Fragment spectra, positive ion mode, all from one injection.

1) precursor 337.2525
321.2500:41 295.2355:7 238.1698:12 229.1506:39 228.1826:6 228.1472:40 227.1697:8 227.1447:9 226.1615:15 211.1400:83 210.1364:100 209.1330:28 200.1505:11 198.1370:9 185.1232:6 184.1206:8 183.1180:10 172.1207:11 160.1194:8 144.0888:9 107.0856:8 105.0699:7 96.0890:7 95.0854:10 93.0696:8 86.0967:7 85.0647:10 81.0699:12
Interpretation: Best ion formula, uncertain: C24H33O+. A better scan would help confirm this. Some main peaks are unassigned, so the spectrum may be mixed. RT = 7.5 min

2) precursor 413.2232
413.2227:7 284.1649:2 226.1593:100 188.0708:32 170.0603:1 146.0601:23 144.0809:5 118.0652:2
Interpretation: Ion C27H29N2O2+, likely [M+H]+ of C27H28N2O2; structure open. RT = 7.9 min.
Annotated peaks: 144.0809 = C10H10N+; 146.0601 = C9H8NO+; 188.0708 = C11H10NO2+; 226.1593 = C16H20N+; 413.2227 = precursor
Candidates for C27H28N2O2 [M+H]+, with the chance of each: O=C(O)C(Cc1c[nH]c2ccccc12)NCCCC(c1ccccc1)c1ccccc1 (in silico): 0.16; none of these: 0.84

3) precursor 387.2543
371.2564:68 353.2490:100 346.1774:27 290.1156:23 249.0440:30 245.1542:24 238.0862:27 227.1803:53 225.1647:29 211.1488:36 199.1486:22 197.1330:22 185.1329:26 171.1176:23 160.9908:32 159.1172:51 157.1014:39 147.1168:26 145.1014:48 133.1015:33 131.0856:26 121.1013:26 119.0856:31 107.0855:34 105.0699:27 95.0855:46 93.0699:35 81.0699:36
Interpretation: Best ion formula, uncertain: C24H35O4+. RT = 7.3 min.
Annotated peaks: 81.0699 = C6H9+; 93.0699 = C7H9+; 95.0855 = C7H11+; 105.0699 = C8H9+; 107.0855 = C8H11+; 119.0856 = C9H11+; 121.1013 = C9H13+; 131.0856 = C10H11+; 133.1015 = C10H13+; 145.1014 = C11H13+; 147.1168 = C11H15+; 157.1014 = C12H13+; 159.1172 = C12H15+; 171.1176 = C13H15+; 185.1329 = C14H17+; 197.1330 = C15H17+; 199.1486 = C15H19+; 211.1488 = C16H19+; 225.1647 = C17H21+; 227.1803 = C17H23+; 245.1542 = C16H21O2+

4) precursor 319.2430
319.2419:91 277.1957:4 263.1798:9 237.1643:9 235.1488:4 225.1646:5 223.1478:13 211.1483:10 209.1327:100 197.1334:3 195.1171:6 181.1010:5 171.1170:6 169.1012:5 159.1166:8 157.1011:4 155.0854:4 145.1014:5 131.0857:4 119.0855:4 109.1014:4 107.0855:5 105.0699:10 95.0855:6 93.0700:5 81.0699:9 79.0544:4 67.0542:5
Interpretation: Best ion formula, uncertain: C24H31+. Another ion of the same compound would help confirm this. RT = 7.5 min.
Annotated peaks: 67.0542 = C5H7+; 81.0699 = C6H9+; 93.0700 = C7H9+; 95.0855 = C7H11+; 105.0699 = C8H9+; 107.0855 = C8H11+; 119.0855 = C9H11+; 131.0857 = C10H11+; 145.1014 = C11H13+; 159.1166 = C12H15+; 169.1012 = C13H13+; 171.1170 = C13H15+; 181.1010 = C14H13+; 195.1171 = C15H15+; 209.1327 = C16H17+; 211.1483 = C16H19+; 223.1478 = C17H19+ (C7H12 lost); 225.1646 = C17H21+ (C7H10 lost); 235.1488 = C18H19+ (C6H12 lost); 237.1643 = C18H21+ (C6H10 lost); 263.1798 = C20H23+ (C4H8 lost); 277.1957 = C21H25+ (C3H6 lost); 319.2419 = precursor

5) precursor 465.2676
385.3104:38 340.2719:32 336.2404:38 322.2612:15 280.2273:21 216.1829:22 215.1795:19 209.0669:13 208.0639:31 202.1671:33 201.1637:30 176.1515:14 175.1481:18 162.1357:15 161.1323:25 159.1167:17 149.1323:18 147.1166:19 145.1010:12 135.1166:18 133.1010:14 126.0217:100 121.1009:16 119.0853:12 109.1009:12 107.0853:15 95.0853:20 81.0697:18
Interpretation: Ion C26H41O5S+, likely [M+H-2H2O]+ of C26H44O7S; structure open. Class: Steroids and steroid derivatives. RT = 7.6 min.
Annotated peaks: 81.0697 = C6H9+; 95.0853 = C7H11+; 107.0853 = C8H11+; 109.1009 = C8H13+; 119.0853 = C9H11+; 121.1009 = C9H13+; 133.1010 = C10H13+; 135.1166 = C10H15+; 145.1010 = C11H13+; 147.1166 = C11H15+; 149.1323 = C11H17+; 159.1167 = C12H15+; 161.1323 = C12H17+; 175.1481 = C13H19+; 201.1637 = C15H21+; 215.1795 = C16H23+; 385.3104 = C26H41O2+ (SO3 lost)
Candidates for C26H44O7S [M+H-2H2O]+, with the chance of each: CC(CCC(=O)OCCS(=O)(=O)O)C1CCC2C3C(O)CC4CC(O)CCC4(C)C3CCC12C (in silico): 0.14; CCOC(=O)CCC(C)C1CCC2C3C(O)CC4CC(OS(=O)(=O)O)CCC4(C)C3CCC12C (in silico): 0.05; CCC1C(O)C2C3CCC(C(C)CCC(=O)OS(=O)(=O)O)C3(C)CCC2C2(C)CCC(O)CC12: 0.03; none of these: 0.78

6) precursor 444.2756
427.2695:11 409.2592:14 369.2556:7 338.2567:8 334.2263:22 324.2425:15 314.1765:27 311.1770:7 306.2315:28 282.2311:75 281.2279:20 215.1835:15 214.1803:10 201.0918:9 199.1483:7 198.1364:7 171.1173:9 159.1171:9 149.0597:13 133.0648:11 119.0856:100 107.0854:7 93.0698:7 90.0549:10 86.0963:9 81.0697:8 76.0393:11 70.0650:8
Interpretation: Best ion formula, uncertain: C26H38NO5+. A better scan would help confirm this. RT = 7.6 min

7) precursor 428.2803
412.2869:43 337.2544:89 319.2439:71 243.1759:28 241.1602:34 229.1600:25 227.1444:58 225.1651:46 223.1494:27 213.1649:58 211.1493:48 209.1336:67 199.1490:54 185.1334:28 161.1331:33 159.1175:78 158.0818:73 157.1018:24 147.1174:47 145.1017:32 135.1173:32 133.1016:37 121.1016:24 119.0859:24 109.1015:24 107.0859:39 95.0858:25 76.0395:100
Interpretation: Best ion formula, uncertain: C26H38NO4+. RT = 7.3 min.
Annotated peaks: 76.0395 = C2H6NO2+; 95.0858 = C7H11+; 107.0859 = C8H11+; 109.1015 = C8H13+; 119.0859 = C9H11+; 121.1016 = C9H13+; 133.1016 = C10H13+; 135.1173 = C10H15+; 145.1017 = C11H13+; 147.1174 = C11H15+; 157.1018 = C12H13+; 158.0818 = C7H12NO3+; 159.1175 = C12H15+; 161.1331 = C12H17+; 185.1334 = C14H17+; 199.1490 = C15H19+; 209.1336 = C16H17+; 213.1649 = C16H21+

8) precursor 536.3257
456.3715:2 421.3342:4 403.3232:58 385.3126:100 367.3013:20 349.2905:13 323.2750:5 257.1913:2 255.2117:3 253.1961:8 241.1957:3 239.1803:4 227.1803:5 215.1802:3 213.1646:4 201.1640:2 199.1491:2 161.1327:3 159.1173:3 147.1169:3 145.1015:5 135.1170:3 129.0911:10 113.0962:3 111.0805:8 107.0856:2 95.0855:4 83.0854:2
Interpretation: Likely CC(CCC(CCO)OS(=O)(=O)O)C1CCC2C3C(O)CC4CC(O)CCC4(C)C3CC(O)C12C or a close isomer (C26H46O8S, [M+NH4]+). Class: Steroids and steroid derivatives. RT = 7.6 min.
Annotated peaks: 111.0805 = C7H11O+; 129.0911 = C7H13O2+; 145.1015 = C11H13+; 227.1803 = C17H23+; 253.1961 = C19H25+; 385.3126 = C23H45O2S+; 403.3232 = C23H47O3S+; 421.3342 = C23H49O4S+
Candidates for C26H46O8S [M+NH4]+, with the chance of each: CC(CCC(CCO)OS(=O)(=O)O)C1CCC2C3C(O)CC4CC(O)CCC4(C)C3CC(O)C12C: 0.14; none of these: 0.86

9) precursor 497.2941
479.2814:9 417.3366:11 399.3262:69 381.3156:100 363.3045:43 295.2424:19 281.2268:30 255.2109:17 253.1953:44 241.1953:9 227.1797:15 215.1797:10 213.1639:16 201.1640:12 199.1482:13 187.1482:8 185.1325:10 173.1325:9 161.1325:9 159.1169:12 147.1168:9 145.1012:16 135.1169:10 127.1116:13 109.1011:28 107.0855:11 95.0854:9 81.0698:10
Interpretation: Ion formula C27H45O6S+; adduct and structure open. RT = 7.8 min.
Annotated peaks: 81.0698 = C6H9+; 95.0854 = C7H11+; 107.0855 = C8H11+; 109.1011 = C8H13+; 127.1116 = C8H15O+; 135.1169 = C10H15+; 145.1012 = C11H13+; 147.1168 = C11H15+; 159.1169 = C12H15+; 161.1325 = C12H17+; 173.1325 = C13H17+; 185.1325 = C14H17+; 187.1482 = C14H19+; 199.1482 = C15H19+; 201.1640 = C15H21+; 213.1639 = C16H21+; 215.1797 = C16H23+; 227.1797 = C17H23+; 241.1953 = C18H25+; 253.1953 = C19H25+; 255.2109 = C19H27+; 281.2268 = C21H29+; 295.2424 = C22H31+; 399.3262 = C27H43O2+ (H2O4S lost); 417.3366 = C27H45O3+ (SO3 lost); 479.2814 = C27H43O5S+ (H2O lost)

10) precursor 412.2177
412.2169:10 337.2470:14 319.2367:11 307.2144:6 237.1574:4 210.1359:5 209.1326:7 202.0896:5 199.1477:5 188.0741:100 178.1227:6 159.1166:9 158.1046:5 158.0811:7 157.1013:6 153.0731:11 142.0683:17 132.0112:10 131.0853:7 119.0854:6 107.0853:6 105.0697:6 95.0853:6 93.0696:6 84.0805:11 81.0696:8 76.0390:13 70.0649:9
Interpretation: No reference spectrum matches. No confident formula. Fragments with one fitting formula: 159.1166 C12H15+, 158.0811 C7H12NO3+, 157.1013 C12H13+, 131.0853 C10H11+, 119.0854 C9H11+, 107.0853 C8H11+, 105.0697 C8H9+, 95.0853 C7H11+, 93.0696 C7H9+, 84.0805 C5H10N+, 81.0696 C6H9+, 76.0390 C2H6NO2+, 70.0649 C4H8N+. RT = 7.3 min

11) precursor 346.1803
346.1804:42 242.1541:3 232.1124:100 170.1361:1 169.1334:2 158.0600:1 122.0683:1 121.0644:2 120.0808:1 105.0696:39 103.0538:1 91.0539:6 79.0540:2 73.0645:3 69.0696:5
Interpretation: Ion C23H24NO2+, likely [M]+ of C23H24NO2; structure open. RT = 7.3 min.
Annotated peaks: 69.0696 = C5H9+; 91.0539 = C7H7+; 105.0696 = C8H9+; 232.1124 = C17H14N+; 346.1804 = precursor
Candidates for C23H24NO2 [M]+, with the chance of each: O=C(O)CCCCC[n+]1cc(-c2ccccc2)cc(-c2ccccc2)c1 (in silico): 0.12; O=C(O)CCCCC[n+]1ccc(C=Cc2cccc3ccccc23)cc1 (in silico): 0.03; none of these: 0.85

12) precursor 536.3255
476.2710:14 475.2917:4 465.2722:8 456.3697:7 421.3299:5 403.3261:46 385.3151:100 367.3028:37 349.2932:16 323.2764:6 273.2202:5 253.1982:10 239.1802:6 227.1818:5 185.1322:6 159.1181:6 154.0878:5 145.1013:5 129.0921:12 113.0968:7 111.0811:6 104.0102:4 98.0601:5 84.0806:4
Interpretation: [M+NH4]+ of C26H46O8S; a weak lead is CC(CCC(CCO)OS(=O)(=O)O)C1CCC2C3C(O)CC4CC(O)CCC4(C)C3CC(O)C12C or something close to it. RT = 7.4 min.
Annotated peaks: 111.0811 = C7H11O+; 113.0968 = C7H13O+; 145.1013 = C11H13+; 185.1322 = C14H17+; 239.1802 = C18H23+; 253.1982 = C16H29S+; 323.2764 = C21H39S+; 349.2932 = C23H41S+; 367.3028 = C23H43OS+; 385.3151 = C23H45O2S+; 456.3697 = C26H50NO5+ (SO3 lost)

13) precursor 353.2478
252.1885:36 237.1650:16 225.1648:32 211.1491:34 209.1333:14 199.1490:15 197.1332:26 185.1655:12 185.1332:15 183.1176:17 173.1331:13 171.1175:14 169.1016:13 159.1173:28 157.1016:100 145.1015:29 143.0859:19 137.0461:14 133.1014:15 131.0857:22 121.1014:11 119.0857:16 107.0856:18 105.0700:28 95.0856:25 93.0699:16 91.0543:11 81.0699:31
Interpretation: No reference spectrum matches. No confident formula. Fragments with one fitting formula: 173.1331 C13H17+, 171.1175 C13H15+, 169.1016 C13H13+, 159.1173 C12H15+, 157.1016 C12H13+, 145.1015 C11H13+, 143.0859 C11H11+, 137.0461 C5H5N4O+, 133.1014 C10H13+, 131.0857 C10H11+, 121.1014 C9H13+, 119.0857 C9H11+, 107.0856 C8H11+, 105.0700 C8H9+, 95.0856 C7H11+, 93.0699 C7H9+, 91.0543 C7H7+, 81.0699 C6H9+. RT = 8.0 min

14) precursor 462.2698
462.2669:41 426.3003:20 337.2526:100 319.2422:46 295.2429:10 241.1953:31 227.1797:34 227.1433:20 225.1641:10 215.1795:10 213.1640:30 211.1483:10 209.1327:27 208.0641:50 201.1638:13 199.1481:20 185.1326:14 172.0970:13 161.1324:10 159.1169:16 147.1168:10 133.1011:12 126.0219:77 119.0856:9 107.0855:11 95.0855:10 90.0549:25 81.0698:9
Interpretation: Best ion formula, uncertain: C26H40NO4S+. RT = 7.7 min.
Annotated peaks: 81.0698 = C6H9+; 90.0549 = C3H8NO2+; 95.0855 = C7H11+; 107.0855 = C8H11+; 119.0856 = C9H11+; 126.0219 = C2H8NO3S+; 133.1011 = C10H13+; 147.1168 = C11H15+; 159.1169 = C12H15+; 161.1324 = C12H17+; 172.0970 = C8H14NO3+; 185.1326 = C14H17+; 199.1481 = C15H19+; 201.1638 = C15H21+; 208.0641 = C7H14NO4S+; 209.1327 = C16H17+; 211.1483 = C16H19+; 213.1640 = C16H21+; 215.1795 = C16H23+; 225.1641 = C17H21+; 227.1433 = C16H19O+; 227.1797 = C17H23+; 241.1953 = C18H25+; 295.2429 = C22H31+; 319.2422 = C24H31+; 337.2526 = C24H33O+; 462.2669 = precursor

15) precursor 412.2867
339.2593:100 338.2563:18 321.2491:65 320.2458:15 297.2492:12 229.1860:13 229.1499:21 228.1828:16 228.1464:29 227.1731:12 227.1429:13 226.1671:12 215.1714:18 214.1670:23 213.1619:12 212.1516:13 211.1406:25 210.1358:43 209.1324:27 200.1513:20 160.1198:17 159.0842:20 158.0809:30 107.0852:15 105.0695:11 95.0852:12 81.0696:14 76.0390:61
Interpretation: Best ion formula, uncertain: C26H38NO3+. May be an in-source fragment. Some main peaks are unassigned, so the spectrum may be mixed. RT = 7.5 min

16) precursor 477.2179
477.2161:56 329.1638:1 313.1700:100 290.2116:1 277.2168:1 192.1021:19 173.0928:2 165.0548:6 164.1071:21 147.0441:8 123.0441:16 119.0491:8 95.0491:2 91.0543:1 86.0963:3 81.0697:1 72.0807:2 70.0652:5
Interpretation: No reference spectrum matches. Formula candidates: C31H29N2O3+ 0.55. Top candidate: [M+H]+ of C31H28N2O3. Assuming C31H29N2O3+: main product ions: 313.1700 C22H21N2+, 192.1021 C11H14NO2+, 165.0548 C9H9O3+, 164.1071 C10H14NO+, 147.0441 C9H7O2+, 123.0441 C7H7O2+, 119.0491 C8H7O+, 70.0652 C4H8N+. RT = 7.4 min

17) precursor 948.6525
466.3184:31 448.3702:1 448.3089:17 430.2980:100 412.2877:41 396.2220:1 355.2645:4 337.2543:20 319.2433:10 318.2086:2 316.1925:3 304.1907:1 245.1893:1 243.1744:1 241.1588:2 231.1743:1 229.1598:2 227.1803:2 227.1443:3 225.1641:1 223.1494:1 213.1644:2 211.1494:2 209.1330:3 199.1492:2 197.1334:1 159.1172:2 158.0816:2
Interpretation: Tentatively glycocholic acid, CC(CCC(=O)NCC(=O)O)C1CCC2C3C(O)CC4CC(O)CCC4(C)C3CC(O)C12C (C26H43NO6, [2M+NH4]+). Another ion of the same compound would help confirm this. RT = 7.4 min.
Annotated peaks: 319.2433 = C24H31+; 412.2877 = C29H36N2+•; 430.2980 = C29H38N2O+•; 448.3089 = C29H40N2O2+•; 466.3184 = C26H44NO6+

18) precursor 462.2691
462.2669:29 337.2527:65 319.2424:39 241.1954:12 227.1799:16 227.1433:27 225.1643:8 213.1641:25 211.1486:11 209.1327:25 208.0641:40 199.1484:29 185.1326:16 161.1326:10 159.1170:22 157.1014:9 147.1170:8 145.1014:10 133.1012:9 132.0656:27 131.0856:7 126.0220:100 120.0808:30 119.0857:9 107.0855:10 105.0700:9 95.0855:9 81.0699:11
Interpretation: Best ion formula, uncertain: C26H40NO4S+. RT = 7.5 min.
Annotated peaks: 81.0699 = C6H9+; 95.0855 = C7H11+; 105.0700 = C8H9+; 107.0855 = C8H11+; 119.0857 = C9H11+; 120.0808 = C8H10N+; 126.0220 = C2H8NO3S+; 131.0856 = C10H11+; 132.0656 = C5H10NO3+; 133.1012 = C10H13+; 145.1014 = C11H13+; 147.1170 = C11H15+; 157.1014 = C12H13+; 159.1170 = C12H15+; 161.1326 = C12H17+; 185.1326 = C14H17+; 199.1484 = C15H19+; 208.0641 = C7H14NO4S+; 209.1327 = C16H17+; 211.1486 = C16H19+; 213.1641 = C16H21+; 225.1643 = C17H21+; 227.1433 = C16H19O+; 227.1799 = C17H23+; 241.1954 = C18H25+; 319.2424 = C24H31+; 337.2527 = C24H33O+; 462.2669 = precursor

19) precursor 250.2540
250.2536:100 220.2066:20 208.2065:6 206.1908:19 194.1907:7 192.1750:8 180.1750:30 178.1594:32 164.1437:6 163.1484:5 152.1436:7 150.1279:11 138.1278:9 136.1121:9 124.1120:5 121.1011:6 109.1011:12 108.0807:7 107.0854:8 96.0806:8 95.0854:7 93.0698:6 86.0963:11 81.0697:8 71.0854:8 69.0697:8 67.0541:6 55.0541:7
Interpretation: Ion C17H32N+, likely [M+H]+ of C17H31N; structure open. RT = 7.4 min.
Annotated peaks: 55.0541 = C4H7+; 67.0541 = C5H7+; 69.0697 = C5H9+; 71.0854 = C5H11+; 81.0697 = C6H9+; 86.0963 = C5H12N+; 93.0698 = C7H9+; 95.0854 = C7H11+; 96.0806 = C6H10N+; 107.0854 = C8H11+; 108.0807 = C7H10N+; 109.1011 = C8H13+; 121.1011 = C9H13+; 124.1120 = C8H14N+; 136.1121 = C9H14N+; 138.1278 = C9H16N+; 150.1279 = C10H16N+; 152.1436 = C10H18N+ (C7H14 lost); 163.1484 = C12H19+ (C5H13N lost); 164.1437 = C11H18N+ (C6H14 lost); 178.1594 = C12H20N+ (C5H12 lost); 180.1750 = C12H22N+ (C5H10 lost); 192.1750 = C13H22N+ (C4H10 lost); 194.1907 = C13H24N+ (C4H8 lost); 206.1908 = C14H24N+ (C3H8 lost); 208.2065 = C14H26N+ (C3H6 lost); 220.2066 = C15H26N+ (C2H6 lost); 250.2536 = precursor

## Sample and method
Species: Burkholderia
Acquired on: Orbitrap ID-X
Method: Orbitrap ID-X LC-MS/MS
Extract: butanol
Medium: 2S4G
Dataset: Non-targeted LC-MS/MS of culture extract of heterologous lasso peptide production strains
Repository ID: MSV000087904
